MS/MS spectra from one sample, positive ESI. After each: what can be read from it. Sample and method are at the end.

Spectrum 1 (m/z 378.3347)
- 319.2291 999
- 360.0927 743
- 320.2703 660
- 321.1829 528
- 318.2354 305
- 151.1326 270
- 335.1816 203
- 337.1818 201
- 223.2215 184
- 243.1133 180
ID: Best ion formula, uncertain: C22H45NNaO2+. This ion alone may not settle the call. Much of the strong signal is not assigned to this ion. Retention 26.5 min.

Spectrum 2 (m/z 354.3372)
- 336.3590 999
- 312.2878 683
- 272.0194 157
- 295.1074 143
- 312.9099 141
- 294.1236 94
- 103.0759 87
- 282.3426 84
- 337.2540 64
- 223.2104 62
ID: Best ion formula, uncertain: C22H44NO2+. Much of the strong signal is not assigned to this ion. Retention 26.5 min.

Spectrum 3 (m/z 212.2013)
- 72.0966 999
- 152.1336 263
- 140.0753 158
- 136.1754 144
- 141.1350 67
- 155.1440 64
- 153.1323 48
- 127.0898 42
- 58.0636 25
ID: The ion is C13H26NO+. This scan alone may not settle the call. Much of the strong signal is not assigned to this ion. Retention 26.6 min.

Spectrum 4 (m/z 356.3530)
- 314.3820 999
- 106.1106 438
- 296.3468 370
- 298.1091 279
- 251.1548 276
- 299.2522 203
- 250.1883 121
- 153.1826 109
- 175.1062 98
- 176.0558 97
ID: Best ion formula, uncertain: C22H46NO2+. Much of the strong signal is not assigned to this ion. Retention 26.6 min.

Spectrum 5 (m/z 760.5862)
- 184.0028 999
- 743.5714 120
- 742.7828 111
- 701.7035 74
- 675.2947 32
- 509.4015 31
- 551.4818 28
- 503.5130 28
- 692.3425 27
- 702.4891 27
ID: The ion is C42H83NO8P+. Retention 26.6 min.

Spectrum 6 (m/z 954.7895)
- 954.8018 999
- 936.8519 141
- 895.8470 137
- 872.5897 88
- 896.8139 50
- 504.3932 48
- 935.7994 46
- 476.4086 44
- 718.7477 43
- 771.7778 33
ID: Best ion formula, uncertain: C56H109NO8P+. This ion alone may not settle the call. Retention 26.7 min.

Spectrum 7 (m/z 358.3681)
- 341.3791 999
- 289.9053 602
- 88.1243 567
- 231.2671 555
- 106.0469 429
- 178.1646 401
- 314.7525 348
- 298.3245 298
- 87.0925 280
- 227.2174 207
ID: Best ion formula, uncertain: C22H48NO2+. Retention 26.8 min.

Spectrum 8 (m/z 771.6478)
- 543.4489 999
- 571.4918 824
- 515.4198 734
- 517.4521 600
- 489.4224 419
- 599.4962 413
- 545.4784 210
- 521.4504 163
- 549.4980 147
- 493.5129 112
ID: Best ion formula, uncertain: C47H88NaO6+. This ion alone may not settle the call. Retention 26.8 min.

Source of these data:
Organism: Homo sapiens
Mass spectrometer: LTQ Orbitrap Velos
Preparation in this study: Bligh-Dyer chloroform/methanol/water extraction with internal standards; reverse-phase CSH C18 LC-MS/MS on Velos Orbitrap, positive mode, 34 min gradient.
Sample: time: 48 h; strain: HEK293T; treatment: viral protein orf7b plasmid; material: cells
Study: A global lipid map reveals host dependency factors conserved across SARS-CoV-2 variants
